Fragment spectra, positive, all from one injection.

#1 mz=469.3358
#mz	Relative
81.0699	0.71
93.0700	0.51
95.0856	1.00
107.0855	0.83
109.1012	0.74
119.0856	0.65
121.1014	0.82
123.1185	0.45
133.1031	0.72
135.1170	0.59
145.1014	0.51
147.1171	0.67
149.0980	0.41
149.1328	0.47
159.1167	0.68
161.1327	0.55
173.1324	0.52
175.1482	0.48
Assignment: Ion C30H45O4+, likely [M+H]+ of C30H44O4; structure open. Class: Prenol lipids. Confidence 0.78. Retention time: 277 s.
Assigned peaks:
  m/z 175.1482 C13H19+
  m/z 173.1324 C13H17+
  m/z 161.1327 C12H17+
  m/z 159.1167 C12H15+
  m/z 149.1328 C11H17+
  m/z 147.1171 C11H15+
  m/z 145.1014 C11H13+
  m/z 135.1170 C10H15+
  m/z 121.1014 C9H13+
  m/z 119.0856 C9H11+
  m/z 109.1012 C8H13+
  m/z 107.0855 C8H11+
  m/z 95.0856 C7H11+
  m/z 93.0700 C7H9+
  m/z 81.0699 C6H9+

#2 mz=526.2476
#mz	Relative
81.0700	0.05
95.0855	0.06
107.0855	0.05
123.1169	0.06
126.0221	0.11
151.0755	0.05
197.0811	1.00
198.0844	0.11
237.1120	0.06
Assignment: Low-mass fragments fit 123.1169 C9H15+, 107.0855 C8H11+, 95.0855 C7H11+. No confident formula. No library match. Retention time: 278 s.

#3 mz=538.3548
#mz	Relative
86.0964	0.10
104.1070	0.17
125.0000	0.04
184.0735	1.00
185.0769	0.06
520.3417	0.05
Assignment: Probably LPC 18:1;O, C26H52NO8P, as [M+H]+. Confidence 0.89. Retention time: 274 s.
Assigned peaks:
  m/z 520.3417 C26H51NO7P+ (loss of H2O)
  m/z 184.0735 C5H15NO4P+
  m/z 125.0000 C2H6O4P+
  m/z 104.1070 C5H14NO+
  m/z 86.0964 C5H12N+

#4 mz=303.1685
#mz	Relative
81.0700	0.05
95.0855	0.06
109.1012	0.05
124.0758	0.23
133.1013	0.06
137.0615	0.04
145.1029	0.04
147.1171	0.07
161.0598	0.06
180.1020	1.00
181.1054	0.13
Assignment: Best ion formula, uncertain: C17H23N2O3+. Confidence 0.53. Retention time: 275 s.
Assigned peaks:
  m/z 180.1020 C10H14NO2+
  m/z 161.0598 C10H9O2+
  m/z 147.1171 C11H15+
  m/z 133.1013 C10H13+
  m/z 124.0758 C7H10NO+
  m/z 109.1012 C8H13+
  m/z 95.0855 C7H11+
  m/z 81.0700 C6H9+

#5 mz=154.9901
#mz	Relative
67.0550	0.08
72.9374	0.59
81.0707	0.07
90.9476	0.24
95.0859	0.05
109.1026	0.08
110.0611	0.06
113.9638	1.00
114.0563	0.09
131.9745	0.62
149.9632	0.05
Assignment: Likely inorganic or metal-containing ion. Confidence 0.80. Retention time: 279 s.

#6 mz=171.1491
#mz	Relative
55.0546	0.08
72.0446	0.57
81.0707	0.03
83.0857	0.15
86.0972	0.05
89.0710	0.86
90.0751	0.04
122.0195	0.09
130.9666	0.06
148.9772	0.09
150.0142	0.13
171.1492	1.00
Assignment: Tentatively 3-Cyclohexyl-1,1-dimethylurea, CN(C)C(=O)NC1CCCCC1 (C9H18N2O, [M+H]+). Class: Organic carbonic acids and derivatives. Confidence 0.62. Retention time: 279 s.
Chance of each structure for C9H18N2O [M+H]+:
  3-Cyclohexyl-1,1-dimethylurea, CN(C)C(=O)NC1CCCCC1, p=62%
  other, p=38%
Assigned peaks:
  m/z 171.1492 C9H19N2O+ (precursor)
  m/z 89.0710 C3H9N2O+ (loss of C6H10)
  m/z 86.0972 C5H12N+ (loss of C4H7NO)
  m/z 83.0857 C6H11+ (loss of C3H8N2O)
  m/z 81.0707 C6H9+ (loss of C3H10N2O)
  m/z 72.0446 C3H6NO+ (loss of C6H13N)
  m/z 55.0546 C4H7+

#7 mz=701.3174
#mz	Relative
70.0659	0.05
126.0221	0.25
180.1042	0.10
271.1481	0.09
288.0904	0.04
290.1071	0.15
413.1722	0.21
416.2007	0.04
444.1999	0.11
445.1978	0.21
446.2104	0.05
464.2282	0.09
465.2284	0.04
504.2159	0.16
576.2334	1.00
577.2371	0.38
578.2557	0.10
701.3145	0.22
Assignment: Candidate ion formulas, none certain: C39H49N4O4S2+, score 0.15. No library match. Retention time: 271 s.

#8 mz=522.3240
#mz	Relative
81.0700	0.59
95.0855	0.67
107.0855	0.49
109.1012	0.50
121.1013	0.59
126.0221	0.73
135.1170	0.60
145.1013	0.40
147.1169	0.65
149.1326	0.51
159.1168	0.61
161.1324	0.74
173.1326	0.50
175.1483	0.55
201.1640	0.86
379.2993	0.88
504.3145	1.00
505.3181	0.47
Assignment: Best ion formula, uncertain: C29H48NO5S+. Confidence 0.76. Retention time: 280 s.
Assigned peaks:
  m/z 504.3145 C29H46NO4S+ (loss of H2O)
  m/z 379.2993 C27H39O+
  m/z 201.1640 C15H21+
  m/z 175.1483 C13H19+
  m/z 173.1326 C13H17+
  m/z 161.1324 C12H17+
  m/z 159.1168 C12H15+
  m/z 149.1326 C11H17+
  m/z 147.1169 C11H15+
  m/z 145.1013 C11H13+
  m/z 135.1170 C10H15+
  m/z 126.0221 C2H8NO3S+
  m/z 121.1013 C9H13+
  m/z 109.1012 C8H13+
  m/z 107.0855 C8H11+
  m/z 95.0855 C7H11+
  m/z 81.0700 C6H9+

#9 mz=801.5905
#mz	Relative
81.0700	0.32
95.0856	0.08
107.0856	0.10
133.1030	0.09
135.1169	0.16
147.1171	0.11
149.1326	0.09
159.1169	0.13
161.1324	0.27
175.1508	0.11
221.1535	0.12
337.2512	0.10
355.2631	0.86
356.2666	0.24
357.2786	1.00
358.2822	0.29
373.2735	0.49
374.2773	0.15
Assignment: Low-mass fragments fit 161.1324 C12H17+, 159.1169 C12H15+, 149.1326 C11H17+, 147.1171 C11H15+, 135.1169 C10H15+, 107.0856 C8H11+, 95.0856 C7H11+, 81.0700 C6H9+. No confident formula. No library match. Retention time: 272 s.

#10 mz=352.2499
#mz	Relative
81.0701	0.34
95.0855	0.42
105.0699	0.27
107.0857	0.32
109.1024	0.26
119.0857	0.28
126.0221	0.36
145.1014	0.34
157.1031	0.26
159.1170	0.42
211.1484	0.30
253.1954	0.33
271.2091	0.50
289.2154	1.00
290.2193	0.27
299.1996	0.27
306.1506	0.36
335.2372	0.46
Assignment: Best ion formula, uncertain: C20H34NO4+. Retention time: 277 s.

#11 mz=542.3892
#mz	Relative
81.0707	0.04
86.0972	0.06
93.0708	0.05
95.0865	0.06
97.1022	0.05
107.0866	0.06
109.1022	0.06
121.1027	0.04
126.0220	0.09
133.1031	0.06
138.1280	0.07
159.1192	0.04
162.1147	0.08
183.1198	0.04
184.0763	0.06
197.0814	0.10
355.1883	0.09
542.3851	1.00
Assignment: Low-mass fragments fit 138.1280 C9H16N+, 109.1022 C8H13+, 107.0866 C8H11+, 97.1022 C7H13+, 95.0865 C7H11+, 93.0708 C7H9+, 86.0972 C5H12N+, 81.0707 C6H9+. No confident formula. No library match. Retention time: 276 s.

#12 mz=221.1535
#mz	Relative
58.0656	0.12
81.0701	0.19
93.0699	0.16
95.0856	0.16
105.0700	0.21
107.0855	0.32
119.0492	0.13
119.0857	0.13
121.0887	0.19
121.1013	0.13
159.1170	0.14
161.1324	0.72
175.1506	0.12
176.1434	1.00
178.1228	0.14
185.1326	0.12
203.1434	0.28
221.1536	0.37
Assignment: Ion C14H21O2+, likely [M+H]+ of C14H20O2; structure open. Confidence 0.71. Retention time: 273 s.
Assigned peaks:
  m/z 221.1536 C14H21O2+ (precursor)
  m/z 203.1434 C14H19O+ (loss of H2O)
  m/z 185.1326 C14H17+ (loss of 2 H2O)
  m/z 161.1324 C12H17+ (loss of C2H4O2)
  m/z 159.1170 C12H15+ (loss of C2H6O2)
  m/z 121.1013 C9H13+
  m/z 119.0857 C9H11+
  m/z 119.0492 C8H7O+
  m/z 107.0855 C8H11+
  m/z 105.0700 C8H9+
  m/z 95.0856 C7H11+
  m/z 93.0699 C7H9+
  m/z 81.0701 C6H9+

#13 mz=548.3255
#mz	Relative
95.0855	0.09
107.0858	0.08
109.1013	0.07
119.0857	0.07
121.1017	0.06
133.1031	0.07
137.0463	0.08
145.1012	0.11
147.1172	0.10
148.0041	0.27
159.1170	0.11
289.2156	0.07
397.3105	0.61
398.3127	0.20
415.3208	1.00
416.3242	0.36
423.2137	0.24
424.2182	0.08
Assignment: Best ion formula, uncertain: C27H50NO8S+. Retention time: 278 s.

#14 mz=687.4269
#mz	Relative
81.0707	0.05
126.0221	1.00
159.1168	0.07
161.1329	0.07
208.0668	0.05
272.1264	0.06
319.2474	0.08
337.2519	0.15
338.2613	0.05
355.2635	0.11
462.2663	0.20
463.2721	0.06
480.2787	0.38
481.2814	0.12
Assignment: Low-mass fragments fit 161.1329 C12H17+, 159.1168 C12H15+, 81.0707 C6H9+. No confident formula. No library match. Retention time: 273 s.

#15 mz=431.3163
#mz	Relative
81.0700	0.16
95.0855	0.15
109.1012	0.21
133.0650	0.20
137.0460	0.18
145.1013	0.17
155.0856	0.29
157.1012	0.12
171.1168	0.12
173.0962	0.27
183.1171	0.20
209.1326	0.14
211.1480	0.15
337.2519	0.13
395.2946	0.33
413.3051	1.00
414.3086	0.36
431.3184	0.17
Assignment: Ion formula C27H43O4+; adduct and structure open. This scan alone may not settle the call. Confidence 0.96. Retention time: 277 s.
Assigned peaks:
  m/z 431.3184 C27H43O4+ (precursor)
  m/z 413.3051 C27H41O3+ (loss of H2O)
  m/z 395.2946 C27H39O2+ (loss of 2 H2O)
  m/z 337.2519 C24H33O+ (loss of C3H10O3)
  m/z 211.1480 C16H19+
  m/z 209.1326 C16H17+
  m/z 183.1171 C14H15+
  m/z 173.0962 C12H13O+
  m/z 171.1168 C13H15+
  m/z 157.1012 C12H13+
  m/z 155.0856 C12H11+
  m/z 145.1013 C11H13+
  m/z 133.0650 C9H9O+
  m/z 109.1012 C8H13+
  m/z 95.0855 C7H11+
  m/z 81.0700 C6H9+

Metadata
Organism: Mus musculus
Instrument: Q-Exactive
Preparation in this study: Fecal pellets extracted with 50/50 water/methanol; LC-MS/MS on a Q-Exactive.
Sample metadata: medium: high-fat diet; material: feces; cage: 5; setting: In chamber; latitude and longitude as deposited: 32.84 N, 117.26 W; dose: 6 weeks; genotype: LDLR knockout; time: collection 10; treatment: intermittent hypoxia (IHH); extract: 50/50 water/methanol
Title: Mouse Fecal Metabolites
Tags: Mouse, Fecal, Feces
Accession: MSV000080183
